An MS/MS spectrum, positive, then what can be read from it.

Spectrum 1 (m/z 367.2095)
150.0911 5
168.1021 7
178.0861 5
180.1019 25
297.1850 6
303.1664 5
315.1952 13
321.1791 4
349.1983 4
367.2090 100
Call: Losses from the precursor: H2O to 349.1983. Formula: undetermined. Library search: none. Elutes at 3.1 min.

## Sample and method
Species: Mus musculus
Mass spectrometer: Q Exactive
Preparation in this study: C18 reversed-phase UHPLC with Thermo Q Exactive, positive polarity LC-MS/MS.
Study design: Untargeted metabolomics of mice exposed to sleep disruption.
Strain: C57BL/6N
Treatment: sleep disruption (group not specified)
Method: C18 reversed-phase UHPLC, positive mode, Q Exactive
Title: ONR MouseStudy
MassIVE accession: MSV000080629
